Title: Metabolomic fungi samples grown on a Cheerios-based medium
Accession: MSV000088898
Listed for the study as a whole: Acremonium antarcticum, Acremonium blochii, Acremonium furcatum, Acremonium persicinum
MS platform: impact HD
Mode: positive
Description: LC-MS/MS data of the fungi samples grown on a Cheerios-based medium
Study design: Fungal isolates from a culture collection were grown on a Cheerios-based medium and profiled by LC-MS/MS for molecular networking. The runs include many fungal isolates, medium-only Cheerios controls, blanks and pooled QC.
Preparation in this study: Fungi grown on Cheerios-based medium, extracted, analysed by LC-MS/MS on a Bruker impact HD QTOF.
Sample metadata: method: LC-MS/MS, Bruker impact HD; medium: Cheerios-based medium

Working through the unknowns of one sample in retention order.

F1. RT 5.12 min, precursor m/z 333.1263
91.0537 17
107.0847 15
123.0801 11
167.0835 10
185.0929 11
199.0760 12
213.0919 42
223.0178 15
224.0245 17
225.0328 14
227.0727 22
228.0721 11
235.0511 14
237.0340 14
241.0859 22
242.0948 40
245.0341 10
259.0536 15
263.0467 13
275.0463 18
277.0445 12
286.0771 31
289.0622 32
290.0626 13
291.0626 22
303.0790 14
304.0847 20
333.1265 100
Ion formula probably C19H22ClO3+.

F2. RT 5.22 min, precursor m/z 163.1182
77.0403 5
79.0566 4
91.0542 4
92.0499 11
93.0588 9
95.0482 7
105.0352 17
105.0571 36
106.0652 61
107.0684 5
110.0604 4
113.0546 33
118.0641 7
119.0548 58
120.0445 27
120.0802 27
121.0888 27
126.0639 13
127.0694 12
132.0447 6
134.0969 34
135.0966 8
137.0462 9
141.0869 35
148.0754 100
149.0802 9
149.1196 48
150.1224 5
No confident match or formula.

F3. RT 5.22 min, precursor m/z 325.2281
93.0699 3
107.0842 3
109.0639 3
109.1030 3
137.0569 2
137.0997 2
139.0766 2
147.1181 3
148.0774 6
176.1075 26 C11H14NO+
177.1123 3
186.2207 7
253.1347 4 C16H17N2O+ (loss of C5H12)
281.1654 100 C18H21N2O+ (loss of C3H8)
282.1707 18
283.1757 3
296.1904 10
297.1924 3
325.2302 17 precursor
Ion formula probably C21H29N2O+. A better scan would help confirm this. Estimated probability 0.84.

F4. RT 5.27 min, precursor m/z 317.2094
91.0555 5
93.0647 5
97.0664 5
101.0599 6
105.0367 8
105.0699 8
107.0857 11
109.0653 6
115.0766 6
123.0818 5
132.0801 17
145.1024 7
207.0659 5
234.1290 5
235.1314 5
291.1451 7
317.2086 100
Composition C18H30NaO3+; not identified further. Another ion of the same compound would help confirm this.

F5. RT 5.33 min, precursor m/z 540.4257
95.0876 2
102.0919 12 C5H12NO+
123.0450 2
123.1172 19 C9H15+
179.0699 2
181.0847 2
184.1725 3
195.0972 2
209.0810 3
223.0960 3
237.1110 3
283.2638 37 C18H35O2+
284.2695 6
295.1160 3
300.2875 4
307.1502 2
340.3221 100 C21H42NO2+
341.3250 25
342.3293 4
366.3352 6
540.4262 26 precursor
Likely formula C31H57NO6 ([M+H]+, ion C31H58NO6+). Estimated probability 0.80.
Structure candidates for C31H57NO6 [M+H]+, most likely first: CCCCCCCCCCCCCCCC(=O)OCCN1C(C)(C)CC(OC(=O)CCC(=O)O)CC1(C)C (in silico) (0.23); not listed (0.77)

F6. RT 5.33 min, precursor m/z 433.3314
107.0870 6
121.1006 6 C9H13+
123.0421 11
123.0806 9 C8H11O+
137.0232 6 C7H5O3+
137.0966 6 C9H13O+
145.1003 6
147.1184 13
159.1170 14 C12H15+
161.1322 28 C12H17+
162.1374 9
169.0915 6
173.1353 8
181.1215 6
253.1947 16
254.1998 6
255.2119 73 C19H27+
256.2144 9
271.2091 13
273.2216 100 C19H29O+
274.2264 22
275.2266 7
357.2792 6 C24H37O2+ (loss of C3H8O2)
406.2554 12
407.2664 7
413.3157 7
415.3208 9 C27H43O3+ (loss of H2O)
431.3245 5
Likely formula C27H44O4 ([M+H]+, ion C27H45O4+). A better scan would help confirm this. Estimated probability 0.78.

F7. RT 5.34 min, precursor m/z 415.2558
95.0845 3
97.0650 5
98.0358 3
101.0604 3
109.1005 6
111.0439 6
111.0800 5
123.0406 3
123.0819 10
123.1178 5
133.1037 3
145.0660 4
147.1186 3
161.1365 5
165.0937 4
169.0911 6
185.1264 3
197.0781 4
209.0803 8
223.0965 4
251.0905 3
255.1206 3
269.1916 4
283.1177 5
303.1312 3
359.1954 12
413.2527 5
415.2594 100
Fragments with one fitting formula: 111.0439 C6H7O2+, 101.0604 C5H9O2+, 97.0650 C6H9O+.

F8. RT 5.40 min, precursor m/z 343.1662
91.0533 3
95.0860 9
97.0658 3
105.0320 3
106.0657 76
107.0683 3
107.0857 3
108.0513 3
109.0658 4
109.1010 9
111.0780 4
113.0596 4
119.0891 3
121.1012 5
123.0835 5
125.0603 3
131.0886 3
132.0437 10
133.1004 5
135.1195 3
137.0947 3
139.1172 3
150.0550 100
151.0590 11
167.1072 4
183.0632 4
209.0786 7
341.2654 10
Candidate ion formulas, none certain: C19H23N2O4+ (score 0.63, explains 53%). If right, neutral C19H22N2O4, [M+H]+. Assuming C19H23N2O4+: fragment formulas: 150.0550 C8H8NO2+, 121.1012 C9H13+, 109.1010 C8H13+, 109.0658 C7H9O+, 106.0657 C7H8N+, 95.0860 C7H11+.

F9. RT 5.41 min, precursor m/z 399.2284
106.0654 45 C7H8N+
107.0691 4
123.0433 2
123.0796 2
123.1168 2
132.0448 10 C8H6NO+
137.0953 2
150.0550 100 C8H8NO2+
151.0583 10
179.1053 3
206.1160 6
360.1339 34
397.2929 5
Likely formula C23H30N2O4 ([M+H]+, ion C23H31N2O4+). Estimated probability 0.73.
Structure candidates for C23H30N2O4 [M+H]+, most likely first: CC(C)(C)OC(=O)Nc1ccc(Cc2ccc(NC(=O)OC(C)(C)C)cc2)cc1 (0.08); CC(C)COC(=O)Nc1ccc(Cc2ccc(NC(=O)OCC(C)C)cc2)cc1 (0.06); CCCCOC(=O)Nc1ccc(Cc2ccc(NC(=O)OCCCC)cc2)cc1 (0.06); not listed (0.80)

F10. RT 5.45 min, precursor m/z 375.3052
81.0700 22 C6H9+
93.0706 8 C7H9+
95.0852 14 C7H11+
105.0696 19 C8H9+
107.0862 13 C8H11+
119.0859 53 C9H11+
133.1011 27 C10H13+
140.0341 45
144.0667 15
147.1158 16
157.1037 12
170.0459 33
170.0807 17
175.1482 100 C13H19+
176.1530 22
182.0806 11
183.1178 8 C14H15+
188.0548 14
200.0931 10
209.1329 16 C16H17+
221.1342 8
223.1491 13 C17H19+
235.1474 20
249.1629 25
250.1703 24
251.1807 15 C19H23+
356.2199 8
375.3058 24 precursor
Ion formula probably C28H39+. Another ion of the same compound would help confirm this. Estimated probability 0.70.

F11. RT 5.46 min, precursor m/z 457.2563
95.0849 12 C7H11+
97.0642 15 C6H9O+
109.1024 13 C8H13+
121.0640 23
123.0435 15
123.0807 20 C8H11O+
137.0571 22 C6H10NaO2+
139.0734 15 C6H12NaO2+
140.1084 12
149.0593 13 C9H9O2+
153.0914 19 C9H13O2+
163.0765 12 C10H11O2+
165.0907 14 C10H13O2+
166.0877 34
167.0682 20 C7H12NaO3+
179.0329 100 C7H8NaO4+
181.0876 18
194.0813 55
195.0657 17 C10H11O4+
209.0815 14 C11H13O4+
223.0953 14 C10H16NaO4+
253.0712 14 C12H13O6+
299.1738 13
302.1324 17
372.2102 49
373.2142 17
385.2057 17
455.2772 26
Ion formula probably C25H38NaO6+. A better scan would help confirm this. Estimated probability 0.78.

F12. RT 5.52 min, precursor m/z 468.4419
85.0650 3
102.0916 14 C5H12NO+
123.1160 5
311.2953 65 C20H39O2+
312.2980 15
328.3219 17 C20H42NO2+
329.3245 3
368.3536 100 C23H46NO2+
369.3566 29
370.3587 3
412.3779 2
468.4422 60 precursor
[M+H]+ of C29H57NO3; a weak lead is CCCCCCCCCCCCCCCCCC(=O)OCCN1C(C)(C)CC(O)CC1(C)C or something close to it. Estimated probability 0.63.
Structure candidates for C29H57NO3 [M+H]+, most likely first: CCCCCCCCCCCCCCCCCC(=O)OCCN1C(C)(C)CC(O)CC1(C)C (0.63); not listed (0.37)

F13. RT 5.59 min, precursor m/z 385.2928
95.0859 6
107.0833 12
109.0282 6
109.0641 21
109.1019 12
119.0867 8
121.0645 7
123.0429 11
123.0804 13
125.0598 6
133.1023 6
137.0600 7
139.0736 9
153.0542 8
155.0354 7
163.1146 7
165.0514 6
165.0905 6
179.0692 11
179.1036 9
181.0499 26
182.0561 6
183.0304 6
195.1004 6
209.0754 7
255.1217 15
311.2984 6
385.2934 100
Fragments with one fitting formula: 125.0598 C7H9O2+, 123.0804 C8H11O+, 109.1019 C8H13+, 95.0859 C7H11+.

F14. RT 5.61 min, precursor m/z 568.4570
102.0915 8 C5H12NO+
123.1171 15 C9H15+
311.2949 29 C20H39O2+
312.2986 6
328.3208 3
368.3528 100 C23H46NO2+
369.3560 25
370.3578 3
394.3681 5 C25H48NO2+
568.4575 26 precursor
Likely formula C33H61NO6 ([M+H]+, ion C33H62NO6+). Estimated probability 0.85.
Structure candidates for C33H61NO6 [M+H]+, most likely first: CCCCCCCCCCCCCCCCCC(=O)OCCN1C(C)(C)CC(OC(=O)CCC(=O)O)CC1(C)C (in silico) (0.21); not listed (0.79)

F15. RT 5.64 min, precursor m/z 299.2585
67.0548 15 C5H7+
69.0701 30 C5H9+
79.0557 21
81.0707 83 C6H9+
83.0857 42 C6H11+
91.0555 15
93.0698 45 C7H9+
95.0860 100 C7H11+
97.0651 29 C6H9O+
97.1028 46
105.0700 52 C8H9+
107.0852 56 C8H11+
109.1013 75 C8H13+
119.0853 40 C9H11+
121.1013 21 C9H13+
123.0806 20 C8H11O+
123.1163 39 C9H15+
133.1014 76 C10H13+
135.1150 18
147.1169 75 C11H15+
149.1328 23 C11H17+
151.1114 14 C10H15O+
155.1441 18 C10H19O+
161.1341 49
163.1491 20 C12H19+
175.1480 15
245.2284 17
297.2398 15
Tentatively the lipid FA 18:1;O (C18H34O3, [M+H]+). Estimated probability 0.51.
